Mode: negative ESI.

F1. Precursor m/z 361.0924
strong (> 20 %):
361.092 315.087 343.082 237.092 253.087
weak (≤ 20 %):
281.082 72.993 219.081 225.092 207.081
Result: The ion is C18H17O8-. (p = 1.00). Collision energy 27.5.
Assigned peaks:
  72.993: C2HO3-
  207.081: C15H11O-
  225.092: C15H13O2-
  237.092: C16H13O2-
  253.087: C16H13O3-
  281.082: C17H13O4- (CH4O4 lost)
  343.082: C18H15O7- (H2O lost)
  361.092: C18H17O8- precursor

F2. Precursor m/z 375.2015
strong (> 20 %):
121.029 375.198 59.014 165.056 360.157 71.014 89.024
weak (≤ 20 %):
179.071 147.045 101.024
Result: Small ions: 101.024 C4H5O3-, 89.024 C3H5O3-, 71.014 C3H3O2-, 59.014 C2H3O2-. Commonly read as 89.024 (lactate), though other structures fit. Collision energy 27.5.

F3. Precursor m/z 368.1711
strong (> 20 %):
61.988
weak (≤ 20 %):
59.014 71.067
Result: Ion formula probably C18H26NO7-. (p = 0.84). Collision energy 27.5.

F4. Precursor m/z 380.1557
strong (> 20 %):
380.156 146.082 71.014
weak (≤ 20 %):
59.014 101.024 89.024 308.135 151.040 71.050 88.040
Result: Tentatively CC(C)(COC1OC(CO)C(O)C(O)C1O)C(O)C(=O)NCCC(=O)O or a related isomer (C15H27NO10, [M-H]-). (p = 0.70). Collision energy 27.5.
Assigned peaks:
  59.014: C2H3O2-
  71.014: C3H3O2-
  71.050: C4H7O-
  88.040: C3H6NO2-
  89.024: C3H5O3-
  101.024: C4H5O3-
  146.082: C6H12NO3-
  151.040: C8H7O3-
  308.135: C12H22NO8- (C3H4O2 lost)
  380.156: C15H26NO10- precursor
Ranked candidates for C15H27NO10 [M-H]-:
  CC(C)(COC1OC(CO)C(O)C(O)C1O)C(O)C(=O)NCCC(=O)O 0.70
  not listed 0.30

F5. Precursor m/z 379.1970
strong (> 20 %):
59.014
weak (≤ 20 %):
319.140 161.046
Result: Likely formula C17H32O9 ([M-H]-, ion C17H31O9-). (p = 0.83). Collision energy 27.5.
Assigned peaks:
  59.014: C2H3O2-
Ranked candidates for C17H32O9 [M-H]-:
  CC(CCCCCCC(O)CC(=O)O)OC1OC(CO)C(O)C(O)C1O (in silico) 0.06
  O=C(O)CC(O)CCCCCCCCOC1OC(CO)C(O)C(O)C1O (in silico) 0.04
  not listed 0.90

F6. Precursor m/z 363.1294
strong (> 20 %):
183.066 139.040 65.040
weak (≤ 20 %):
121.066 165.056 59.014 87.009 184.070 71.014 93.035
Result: Likely formula C15H24O10 ([M-H]-, ion C15H23O10-). Likely class: Prenol lipids. (p = 0.87). Collision energy 27.5.
Assigned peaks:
  59.014: C2H3O2-
  65.040: C5H5-
  71.014: C3H3O2-
  87.009: C3H3O3-
  93.035: C6H5O-
  121.066: C8H9O-
  139.040: C7H7O3-
  165.056: C9H9O3-
  183.066: C9H11O4-

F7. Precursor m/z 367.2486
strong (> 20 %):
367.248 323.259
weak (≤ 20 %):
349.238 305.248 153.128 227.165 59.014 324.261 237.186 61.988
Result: Likely formula C21H36O5 ([M-H]-, ion C21H35O5-). Collision energy 27.5.

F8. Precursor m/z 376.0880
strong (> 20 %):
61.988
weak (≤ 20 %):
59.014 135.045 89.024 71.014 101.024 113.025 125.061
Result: Ranked ion formulas (unconfirmed): C14H18NO11- (85% of fragment height). If C14H18NO11-: fragments: 135.045 C8H7O2-, 89.024 C3H5O3-, 59.014 C2H3O2-. Collision energy 27.5.

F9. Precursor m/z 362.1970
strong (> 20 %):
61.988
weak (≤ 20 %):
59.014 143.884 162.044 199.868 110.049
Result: Ranked ion formulas (unconfirmed): C20H28NO5- (68% of fragment height). Small ions: 59.014 C2H3O2-. Collision energy 27.5.

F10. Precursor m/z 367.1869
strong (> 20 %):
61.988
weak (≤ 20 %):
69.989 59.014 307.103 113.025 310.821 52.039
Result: Ranked ion formulas (unconfirmed): C18H27N2O6- (52% of fragment height). Small ions: 59.014 C2H3O2-. Collision energy 27.5.

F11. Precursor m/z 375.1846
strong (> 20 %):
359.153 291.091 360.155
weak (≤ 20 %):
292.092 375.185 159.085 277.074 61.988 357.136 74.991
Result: Ranked ion formulas (unconfirmed): C20H28N2O3P- (52% of fragment height). Collision energy 27.5.

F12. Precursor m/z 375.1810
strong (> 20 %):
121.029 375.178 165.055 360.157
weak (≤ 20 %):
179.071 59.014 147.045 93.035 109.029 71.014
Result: Small ions: 121.029 C7H5O2-, 109.029 C6H5O2-, 93.035 C6H5O-, 71.014 C3H3O2-, 59.014 C2H3O2-. Collision energy 27.5.

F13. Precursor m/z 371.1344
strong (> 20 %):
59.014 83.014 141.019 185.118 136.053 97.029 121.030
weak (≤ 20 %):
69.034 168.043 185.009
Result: Likely formula C17H24O9 ([M-H]-, ion C17H23O9-). (p = 0.89). Collision energy 27.5.
Assigned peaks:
  59.014: C2H3O2-
  69.034: C4H5O-
  83.014: C4H3O2-
  97.029: C5H5O2-
  121.030: C7H5O2-
  136.053: C8H8O2-•
  141.019: C6H5O4-
  168.043: C8H8O4-•
  185.009: C7H5O6-
  185.118: C10H17O3-

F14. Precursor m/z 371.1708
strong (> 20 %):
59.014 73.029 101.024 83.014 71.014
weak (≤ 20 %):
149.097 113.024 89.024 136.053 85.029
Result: Likely formula C18H28O8 ([M-H]-, ion C18H27O8-). (p = 0.85). Collision energy 27.5.
Assigned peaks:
  59.014: C2H3O2-
  71.014: C3H3O2-
  73.029: C3H5O2-
  83.014: C4H3O2-
  85.029: C4H5O2-
  89.024: C3H5O3-
  101.024: C4H5O3-
  113.024: C5H5O3-
  149.097: C10H13O-

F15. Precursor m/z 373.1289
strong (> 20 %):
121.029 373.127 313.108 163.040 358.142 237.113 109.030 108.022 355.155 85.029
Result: Ranked ion formulas (unconfirmed): C12H25N2O9S- (80% of fragment height). Neutral losses: C2H4O2 to 313.108. Small ions: 109.030 C6H5O2-, 85.029 C4H5O2-. Collision energy 27.5.

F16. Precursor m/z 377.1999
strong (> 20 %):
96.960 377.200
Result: Likely formula C18H34O6S ([M-H]-, ion C18H33O6S-). Likely class: Fatty Acyls. (p = 0.99). Collision energy 27.5.
Assigned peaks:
  96.960: HO4S-
  377.200: C18H33O6S- precursor
Ranked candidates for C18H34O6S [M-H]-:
  12-sulfooxyoctadec-9-enoic acid, CCCCCCC(CC=CCCCCCCCC(=O)O)OS(=O)(=O)O 0.11
  CCCCCC=CCC(CCCCCCCCC(=O)O)OS(=O)(=O)O (in silico) 0.10
  sulfo (Z,12R)-12-hydroxyoctadec-9-enoate, CCCCCCC(O)CC=CCCCCCCCC(=O)OS(=O)(=O)O 0.03
  not listed 0.76

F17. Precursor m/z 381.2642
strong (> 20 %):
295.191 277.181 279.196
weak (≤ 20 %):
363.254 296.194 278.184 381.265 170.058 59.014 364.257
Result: Likely formula C22H38O5 ([M-H]-, ion C22H37O5-). Collision energy 27.5.

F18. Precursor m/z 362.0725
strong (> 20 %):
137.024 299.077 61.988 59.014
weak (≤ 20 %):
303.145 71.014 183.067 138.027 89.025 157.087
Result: Ranked ion formulas (unconfirmed): C13H16NO11- (83% of fragment height). If C13H16NO11-: main product ions: 183.067 C9H11O4-, 137.024 C7H5O3-, 89.025 C3H5O3-, 71.014 C3H3O2-, 59.014 C2H3O2-. Collision energy 27.5.

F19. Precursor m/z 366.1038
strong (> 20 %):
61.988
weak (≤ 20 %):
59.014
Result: Ranked ion formulas (unconfirmed): C13H20NO11- (100% of fragment height). Collision energy 27.5.

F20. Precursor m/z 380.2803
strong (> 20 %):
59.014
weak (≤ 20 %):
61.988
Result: The ion is C22H38NO4-. (p = 0.95). Collision energy 27.5.
Assigned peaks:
  59.014: C2H3O2-

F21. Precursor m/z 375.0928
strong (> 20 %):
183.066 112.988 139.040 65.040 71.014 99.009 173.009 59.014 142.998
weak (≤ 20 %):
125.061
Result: Ion formula probably C15H19O11-. (p = 0.69). Collision energy 27.5.
Assigned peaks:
  59.014: C2H3O2-
  65.040: C5H5-
  71.014: C3H3O2-
  99.009: C4H3O3-
  112.988: C4HO4-
  125.061: C7H9O2-
  139.040: C7H7O3-
  142.998: C5H3O5-
  173.009: C6H5O6-
  183.066: C9H11O4-

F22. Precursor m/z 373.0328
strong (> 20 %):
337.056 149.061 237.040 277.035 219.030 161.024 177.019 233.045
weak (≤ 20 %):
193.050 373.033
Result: The ion is C15H14ClO9-. (p = 0.99). Collision energy 27.5.
Assigned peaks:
  149.061: C9H9O2-
  161.024: C9H5O3-
  177.019: C9H5O4-
  193.050: C10H9O4-
  219.030: C11H7O5-
  237.040: C11H9O6-
  373.033: C15H14ClO9- precursor

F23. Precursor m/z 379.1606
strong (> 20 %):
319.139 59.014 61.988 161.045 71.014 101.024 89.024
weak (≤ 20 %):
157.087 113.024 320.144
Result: The ion is C16H27O10-. (p = 1.00). Collision energy 27.5.
Assigned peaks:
  59.014: C2H3O2-
  71.014: C3H3O2-
  89.024: C3H5O3-
  101.024: C4H5O3-
  113.024: C5H5O3-
  157.087: C8H13O3-
  161.045: C6H9O5-

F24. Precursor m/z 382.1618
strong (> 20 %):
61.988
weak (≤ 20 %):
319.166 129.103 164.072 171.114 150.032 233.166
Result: Ranked ion formulas (unconfirmed): C17H24N3O7- (84% of fragment height). Collision energy 27.5.

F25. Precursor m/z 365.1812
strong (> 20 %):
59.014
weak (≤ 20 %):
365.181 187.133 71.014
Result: Ranked ion formulas (unconfirmed): C16H29O9- (84% of fragment height). Small ions: 59.014 C2H3O2-. Collision energy 27.5.

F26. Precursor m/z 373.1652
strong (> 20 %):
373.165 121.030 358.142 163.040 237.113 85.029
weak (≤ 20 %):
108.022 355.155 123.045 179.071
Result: Tentatively Hexahydrocurcumin, COc1cc(CCC(=O)CC(O)CCc2ccc(O)c(OC)c2)ccc1O or a related isomer (C21H26O6, [M-H]-). (p = 0.50). Collision energy 27.5.
Assigned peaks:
  85.029: C4H5O2-
  108.022: C6H4O2-•
  121.030: C7H5O2-
  123.045: C7H7O2-
  163.040: C9H7O3-
  179.071: C10H11O3-
  237.113: C13H17O4-
  355.155: C21H23O5- (H2O lost)
  373.165: C21H25O6- precursor

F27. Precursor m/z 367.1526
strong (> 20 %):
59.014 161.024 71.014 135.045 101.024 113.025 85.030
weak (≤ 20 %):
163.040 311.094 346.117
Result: Small ions: 113.025 C5H5O3-, 101.024 C4H5O3-, 85.030 C4H5O2-, 71.014 C3H3O2-, 59.014 C2H3O2-. Commonly read as 113.025 (hexuronic acid or hexose fragment), though other structures fit. Collision energy 27.5.

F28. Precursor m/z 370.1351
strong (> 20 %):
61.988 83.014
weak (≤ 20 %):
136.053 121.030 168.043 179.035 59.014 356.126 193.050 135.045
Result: Ranked ion formulas (unconfirmed): C13H24NO11- (83% of fragment height). If C13H24NO11-: assigned ions: 193.050 C10H9O4-, 179.035 C9H7O4-, 135.045 C8H7O2-, 121.030 C7H5O2-, 83.014 C4H3O2-, 59.014 C2H3O2-. Collision energy 27.5.

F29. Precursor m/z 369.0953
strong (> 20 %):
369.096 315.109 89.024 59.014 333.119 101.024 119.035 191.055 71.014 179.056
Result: Likely formula C14H22O9 ([M+Cl]-, ion C14H22ClO9-). (p = 0.89). Collision energy 27.5.
Assigned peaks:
  59.014: C2H3O2-
  71.014: C3H3O2-
  89.024: C3H5O3-
  101.024: C4H5O3-
  119.035: C4H7O4-
  179.056: C6H11O6-
  315.109: C14H19O8- (H3ClO lost)
  333.119: C14H21O9- (HCl lost)
  369.096: C14H22ClO9- precursor
Ranked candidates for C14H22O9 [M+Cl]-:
  O=C1C=CC(O)(CCOC2OC(CO)C(O)C(O)C2O)C(O)C1 0.13
  not listed 0.87

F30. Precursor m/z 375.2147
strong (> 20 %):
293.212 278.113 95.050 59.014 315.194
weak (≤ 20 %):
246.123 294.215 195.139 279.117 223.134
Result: Neutral losses: C2H4O2 to 315.194. Small ions: 95.050 C6H7O-, 59.014 C2H3O2-. Collision energy 27.5.

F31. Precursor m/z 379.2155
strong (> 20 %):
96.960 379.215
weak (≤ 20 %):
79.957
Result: Likely formula C18H36O6S ([M-H]-, ion C18H35O6S-). (p = 0.99). Collision energy 27.5.
Assigned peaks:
  96.960: HO4S-
  379.215: C18H35O6S- precursor
Ranked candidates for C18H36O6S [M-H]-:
  10-sulfooxyoctadecanoic acid, CCCCCCCCC(CCCCCCCCC(=O)O)OS(=O)(=O)O 0.16
  9-sulfooxyoctadecanoic acid, CCCCCCCCCC(CCCCCCCC(=O)O)OS(=O)(=O)O 0.14
  CCCCCCC(CCCCCCCCCCC(=O)O)OS(=O)(=O)O (in silico) 0.07
  not listed 0.63

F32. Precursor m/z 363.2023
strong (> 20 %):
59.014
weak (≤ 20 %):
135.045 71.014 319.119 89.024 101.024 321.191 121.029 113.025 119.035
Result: Likely formula C17H32O8 ([M-H]-, ion C17H31O8-). (p = 0.87). Collision energy 27.5.
Assigned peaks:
  59.014: C2H3O2-
  71.014: C3H3O2-
  89.024: C3H5O3-
  101.024: C4H5O3-
  135.045: C8H7O2-

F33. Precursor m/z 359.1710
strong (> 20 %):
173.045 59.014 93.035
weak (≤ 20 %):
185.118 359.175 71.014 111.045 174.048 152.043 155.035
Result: Ion formula probably C17H27O8-. The call may need more than this one scan. (p = 0.64). Collision energy 27.5.
Assigned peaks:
  59.014: C2H3O2-
  71.014: C3H3O2-
  93.035: C6H5O-
  111.045: C6H7O2-
  155.035: C7H7O4-
  173.045: C7H9O5-
  185.118: C10H17O3-
  359.175: C17H27O8- precursor

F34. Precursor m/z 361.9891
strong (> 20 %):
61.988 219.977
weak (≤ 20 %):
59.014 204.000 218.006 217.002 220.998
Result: Ranked ion formulas (unconfirmed): C13H7ClF2NO7- (96% of fragment height). Small ions: 59.014 C2H3O2-. Collision energy 27.5.

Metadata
Species named by the depositors: Forsythia viridissima
MS platform: Q Exactive
Title: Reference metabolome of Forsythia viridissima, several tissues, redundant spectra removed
